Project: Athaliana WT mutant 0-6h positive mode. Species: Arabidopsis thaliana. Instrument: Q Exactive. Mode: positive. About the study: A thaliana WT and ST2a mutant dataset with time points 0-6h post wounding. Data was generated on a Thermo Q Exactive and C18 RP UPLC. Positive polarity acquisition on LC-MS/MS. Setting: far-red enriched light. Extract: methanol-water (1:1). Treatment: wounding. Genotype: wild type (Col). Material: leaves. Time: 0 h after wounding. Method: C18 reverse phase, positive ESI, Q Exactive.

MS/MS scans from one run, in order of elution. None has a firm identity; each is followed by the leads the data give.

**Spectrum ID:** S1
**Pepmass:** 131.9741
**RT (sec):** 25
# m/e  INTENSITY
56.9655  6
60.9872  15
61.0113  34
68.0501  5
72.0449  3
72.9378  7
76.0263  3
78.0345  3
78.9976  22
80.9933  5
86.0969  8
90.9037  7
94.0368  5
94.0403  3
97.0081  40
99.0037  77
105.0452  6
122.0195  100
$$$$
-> No annotation.

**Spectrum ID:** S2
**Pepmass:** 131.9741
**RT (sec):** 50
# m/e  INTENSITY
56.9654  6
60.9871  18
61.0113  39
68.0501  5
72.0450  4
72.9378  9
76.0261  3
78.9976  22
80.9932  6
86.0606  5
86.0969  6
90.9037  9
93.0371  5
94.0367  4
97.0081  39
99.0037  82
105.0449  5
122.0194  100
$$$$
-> Unknown.

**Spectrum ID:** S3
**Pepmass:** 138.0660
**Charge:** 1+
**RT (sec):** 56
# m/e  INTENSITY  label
54.0345  24  C3H4N+ (loss of C3H4N2O)
55.9351  81
68.0501  24  C4H6N+ (loss of C2H2N2O)
69.0454  100  C3H5N2+ (loss of C3H3NO)
78.9503  11
82.0658  16  C5H8N+ (loss of CN2O)
83.0610  23  C4H7N2+ (loss of C2HNO)
92.0501  13
93.0451  10  C5H5N2+ (loss of CH3NO)
96.0449  11  C5H6NO+ (loss of CH2N2)
96.0562  8  C4H6N3+ (loss of C2H2O)
97.0402  9  C4H5N2O+ (loss of C2H3N)
97.0764  20
110.0603  11
110.0716  32  C5H8N3+ (loss of CO)
114.9713  29
128.9507  32
138.0662  68  C6H8N3O+ precursor
$$$$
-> Tentative composition C6H8N3O+. This ion alone may not settle the call.

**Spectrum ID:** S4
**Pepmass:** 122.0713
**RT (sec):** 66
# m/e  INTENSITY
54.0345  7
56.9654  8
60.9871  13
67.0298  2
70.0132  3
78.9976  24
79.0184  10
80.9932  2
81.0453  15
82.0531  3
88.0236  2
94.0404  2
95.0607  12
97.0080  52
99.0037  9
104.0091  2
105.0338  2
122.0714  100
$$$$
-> Tentative composition C6H8N3+. The call may need more than this one scan.

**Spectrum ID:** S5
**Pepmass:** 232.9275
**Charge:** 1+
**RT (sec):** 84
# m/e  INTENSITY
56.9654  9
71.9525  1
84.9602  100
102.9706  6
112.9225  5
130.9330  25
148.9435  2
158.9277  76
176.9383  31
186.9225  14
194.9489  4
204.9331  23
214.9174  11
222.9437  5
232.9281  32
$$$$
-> Likely inorganic or metal-containing ion.

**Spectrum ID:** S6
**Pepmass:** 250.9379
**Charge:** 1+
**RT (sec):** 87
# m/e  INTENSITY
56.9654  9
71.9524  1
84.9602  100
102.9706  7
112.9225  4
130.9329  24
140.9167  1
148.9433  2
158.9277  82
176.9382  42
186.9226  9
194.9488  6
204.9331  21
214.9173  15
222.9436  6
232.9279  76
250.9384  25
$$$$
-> Likely inorganic or metal-containing ion.

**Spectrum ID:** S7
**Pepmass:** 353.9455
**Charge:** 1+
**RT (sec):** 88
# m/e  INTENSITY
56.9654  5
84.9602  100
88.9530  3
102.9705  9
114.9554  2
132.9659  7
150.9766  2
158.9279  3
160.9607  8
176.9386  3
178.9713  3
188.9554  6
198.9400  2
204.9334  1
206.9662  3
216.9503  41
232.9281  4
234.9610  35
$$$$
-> Likely inorganic or metal-containing ion.

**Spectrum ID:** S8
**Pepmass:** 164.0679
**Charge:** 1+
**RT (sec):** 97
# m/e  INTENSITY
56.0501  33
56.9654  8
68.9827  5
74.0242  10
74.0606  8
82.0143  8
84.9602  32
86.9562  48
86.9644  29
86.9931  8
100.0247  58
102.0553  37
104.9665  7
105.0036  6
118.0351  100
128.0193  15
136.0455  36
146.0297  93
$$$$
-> Small ions: 102.0553 C4H8NO2+, 74.0606 C3H8NO+, 74.0242 C2H4NO2+, 56.0501 C3H6N+.

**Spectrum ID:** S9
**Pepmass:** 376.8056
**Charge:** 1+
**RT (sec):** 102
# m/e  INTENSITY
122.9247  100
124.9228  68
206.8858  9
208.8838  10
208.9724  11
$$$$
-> Likely inorganic or metal-containing ion.

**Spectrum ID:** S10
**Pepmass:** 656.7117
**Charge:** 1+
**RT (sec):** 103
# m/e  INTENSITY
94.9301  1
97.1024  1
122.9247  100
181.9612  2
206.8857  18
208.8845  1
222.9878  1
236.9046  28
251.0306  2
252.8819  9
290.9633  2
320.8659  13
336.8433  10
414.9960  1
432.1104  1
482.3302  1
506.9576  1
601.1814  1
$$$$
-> Likely inorganic or metal-containing ion.

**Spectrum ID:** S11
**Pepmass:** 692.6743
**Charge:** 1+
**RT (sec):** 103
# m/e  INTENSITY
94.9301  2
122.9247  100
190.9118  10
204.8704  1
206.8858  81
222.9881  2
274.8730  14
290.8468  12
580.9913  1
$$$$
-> Likely inorganic or metal-containing ion.

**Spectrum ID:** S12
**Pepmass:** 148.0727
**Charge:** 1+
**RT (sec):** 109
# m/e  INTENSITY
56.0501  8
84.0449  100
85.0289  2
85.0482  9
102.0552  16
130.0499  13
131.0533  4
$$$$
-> Small ions: 102.0552 C4H8NO2+, 84.0449 C4H6NO+, 56.0501 C3H6N+. Often a marker: 84.0449 (glutamate or glutamine fragment); isomers are possible.

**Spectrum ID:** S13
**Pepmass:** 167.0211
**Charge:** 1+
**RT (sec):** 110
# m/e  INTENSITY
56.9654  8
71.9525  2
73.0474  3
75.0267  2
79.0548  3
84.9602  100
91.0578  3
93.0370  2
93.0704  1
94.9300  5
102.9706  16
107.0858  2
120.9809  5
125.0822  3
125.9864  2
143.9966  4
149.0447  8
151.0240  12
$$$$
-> Reads as calcium adduct ion (CaCH9N3O4+).

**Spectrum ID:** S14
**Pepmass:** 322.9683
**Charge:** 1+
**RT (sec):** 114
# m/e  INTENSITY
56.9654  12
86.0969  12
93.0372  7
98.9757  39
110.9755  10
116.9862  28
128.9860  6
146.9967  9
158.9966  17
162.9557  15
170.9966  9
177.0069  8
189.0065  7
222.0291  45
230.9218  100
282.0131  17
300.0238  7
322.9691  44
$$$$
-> Small ions: 86.0969 C5H12N+.

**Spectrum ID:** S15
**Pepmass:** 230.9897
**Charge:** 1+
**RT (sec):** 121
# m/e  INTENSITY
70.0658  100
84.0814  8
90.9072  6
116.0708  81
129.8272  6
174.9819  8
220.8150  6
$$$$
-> Not annotated.

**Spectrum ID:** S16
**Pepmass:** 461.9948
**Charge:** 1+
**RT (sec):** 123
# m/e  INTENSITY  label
55.0549  13  C4H7+
56.0502  42  C3H6N+
56.9655  7
72.0814  65  C4H10N+
73.0847  11
74.0606  90  C3H8NO+
84.0449  7  C4H6NO+
98.9757  10  H3O4S+
102.0553  21  C4H8NO2+
118.0865  32  C5H12NO2+
120.0657  87  C4H10NO3+
185.9986  9  C5H9KNO2S+
188.0052  10
216.7473  10
219.9860  85
220.0235  9  C6H15KNOS2+
264.0213  10  C5H14NO7S2+ (loss of C6H7KO3S)
382.0389  100  C11H21KNO7S2+ (loss of SO3)
$$$$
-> Tentatively Glucoiberin, C[S+]([O-])CCCC(=NOS(=O)(=O)O)SC1OC(CO)C(O)C(O)C1O or a related isomer (C11H21NO10S3, [M+K]+).
Structure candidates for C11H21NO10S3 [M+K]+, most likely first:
  Glucoiberin, C[S+]([O-])CCCC(=NOS(=O)(=O)O)SC1OC(CO)C(O)C(O)C1O 36%
  other 64%

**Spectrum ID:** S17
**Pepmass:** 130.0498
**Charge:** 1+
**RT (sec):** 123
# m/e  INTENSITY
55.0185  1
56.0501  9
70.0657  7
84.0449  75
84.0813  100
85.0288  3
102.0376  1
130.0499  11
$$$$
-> Ion formula C5H8NO3+; adduct and structure open.

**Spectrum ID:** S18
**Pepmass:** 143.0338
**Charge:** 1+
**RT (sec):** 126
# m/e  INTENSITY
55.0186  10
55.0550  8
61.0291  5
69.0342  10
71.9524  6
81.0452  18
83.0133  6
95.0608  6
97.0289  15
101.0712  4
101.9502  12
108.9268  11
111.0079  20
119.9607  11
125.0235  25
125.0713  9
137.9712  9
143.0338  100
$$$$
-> C6H7O4+; most likely C6H6O4 as [M+H]+. No structure assigned.

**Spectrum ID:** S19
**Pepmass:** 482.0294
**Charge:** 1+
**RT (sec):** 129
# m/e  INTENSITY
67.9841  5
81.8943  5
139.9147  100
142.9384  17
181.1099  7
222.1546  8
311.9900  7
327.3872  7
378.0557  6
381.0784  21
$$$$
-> Likely inorganic or metal-containing ion.

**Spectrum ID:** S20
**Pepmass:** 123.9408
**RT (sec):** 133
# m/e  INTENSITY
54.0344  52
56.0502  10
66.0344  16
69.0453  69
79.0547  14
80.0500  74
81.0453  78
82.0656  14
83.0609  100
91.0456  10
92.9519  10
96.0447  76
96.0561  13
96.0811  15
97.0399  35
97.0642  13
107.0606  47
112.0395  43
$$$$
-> Unassigned.

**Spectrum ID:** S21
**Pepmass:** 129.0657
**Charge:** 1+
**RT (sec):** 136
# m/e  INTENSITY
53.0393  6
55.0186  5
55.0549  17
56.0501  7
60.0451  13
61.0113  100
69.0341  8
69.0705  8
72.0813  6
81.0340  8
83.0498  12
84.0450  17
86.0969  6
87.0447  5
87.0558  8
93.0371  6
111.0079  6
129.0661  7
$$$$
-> C5H9N2O2+; most likely C5H8N2O2 as [M+H]+. No structure assigned. Some main peaks are unassigned, so the spectrum may be mixed.

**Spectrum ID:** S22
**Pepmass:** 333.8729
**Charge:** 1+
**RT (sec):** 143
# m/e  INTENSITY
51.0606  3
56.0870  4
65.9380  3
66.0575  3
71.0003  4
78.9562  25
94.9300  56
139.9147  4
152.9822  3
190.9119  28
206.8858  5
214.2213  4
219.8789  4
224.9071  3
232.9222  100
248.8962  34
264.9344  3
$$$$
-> Likely inorganic or metal-containing ion.

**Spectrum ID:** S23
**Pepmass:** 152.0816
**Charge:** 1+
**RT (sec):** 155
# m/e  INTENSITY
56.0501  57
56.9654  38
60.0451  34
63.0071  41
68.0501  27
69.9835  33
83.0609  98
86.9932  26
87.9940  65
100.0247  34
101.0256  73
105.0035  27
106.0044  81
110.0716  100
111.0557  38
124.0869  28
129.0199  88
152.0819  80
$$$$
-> Tentative composition C7H10N3O+.

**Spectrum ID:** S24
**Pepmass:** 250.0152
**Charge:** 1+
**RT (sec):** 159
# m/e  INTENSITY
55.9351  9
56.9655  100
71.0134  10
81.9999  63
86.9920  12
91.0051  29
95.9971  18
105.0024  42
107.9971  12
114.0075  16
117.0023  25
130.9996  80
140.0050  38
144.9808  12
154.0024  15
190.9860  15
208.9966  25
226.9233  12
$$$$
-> Small ions: 71.0134 C3H3O2+.

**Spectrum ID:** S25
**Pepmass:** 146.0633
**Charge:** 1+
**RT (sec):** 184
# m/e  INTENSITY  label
53.0393  8  C4H5+ (loss of C2H7NOS)
54.0345  4  C3H4N+ (loss of C3H8OS)
55.0549  100  C4H7+ (loss of C2H5NOS)
58.9957  7  C2H3S+ (loss of C4H9NO)
61.0113  47  C2H5S+ (loss of C4H7NO)
65.0062  36  CH5OS+ (loss of C5H7N)
67.0549  4
70.0658  7  C4H8N+ (loss of C2H4OS)
72.0448  2
72.0814  4  C4H10N+ (loss of C2H2OS)
75.0269  10  C3H7S+ (loss of C3H5NO)
81.0341  13  C5H5O+ (loss of CH7NS)
82.0657  41  C5H8N+ (loss of CH4OS)
87.0268  32  C4H7S+ (loss of C2H5NO)
98.0605  24  C5H8NO+ (loss of CH4S)
101.0424  31  C5H9S+ (loss of CH3NO)
129.0371  7  C6H9OS+ (loss of NH3)
146.0634  38  C6H12NOS+ precursor
$$$$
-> Tentatively 5-methylsulfinylpentyl nitrile, C[S+]([O-])CCCCC#N (C6H11NOS, [M+H]+).
Structure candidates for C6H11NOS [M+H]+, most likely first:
  5-methylsulfinylpentyl nitrile, C[S+]([O-])CCCCC#N 66%
  other 34%
